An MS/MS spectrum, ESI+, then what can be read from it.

spec = Spectrum(SpectrumId="F1", Z="1+", PrecursorMz=728.5887, mz=np.array([81.0704, 83.0860, 85.1017, 87.0446, 89.0602, 90.0635, 95.0868, 97.1015, 98.9845, 101.0600, 109.1016, 111.1183, 117.0912, 121.1026, 133.0859, 134.0893, 177.1120, 283.2624, 297.2833, 311.2945, 312.2971, 339.2675, 339.3253, 340.3286, 341.3322, 342.3365]), I=np.array([4, 4, 9, 8, 60, 4, 5, 5, 4, 6, 3, 3, 9, 2, 33, 4, 11, 4, 2, 6, 4, 2, 79, 100, 27, 3]), assignment=["C6H9+", "", "C6H13+", "C4H7O2+", "", "", "", "C7H13+", "", "C5H9O2+", "", "", "C6H13O2+", "", "", "", "", "C18H35O2+", "", "C20H39O2+", "", "", "C22H43O2+", "", "", ""])
Assignment: Ion C38H82NO11+, likely [M+NH4]+ of C38H78O11; structure open. Class: Organooxygen compounds. This scan alone may not settle the call. RT = 6.2 min.
Ranked candidates for C38H78O11 [M+NH4]+: CCCCCCCCCCCCCCCCCCOCCOCCOCCOCCOCCOCCOCCOCCOCCOCCO (42%); something else (58%)

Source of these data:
Organism: Homo sapiens
Instrument: Q Exactive
Preparation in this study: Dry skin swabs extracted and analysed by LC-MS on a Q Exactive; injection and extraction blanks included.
Clinical group: post rupture
Time: 10 days since placement
Material: skin swab, left hip (dry swab)
Study: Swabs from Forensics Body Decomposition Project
Keywords: Corpse, Swab, Decomposition
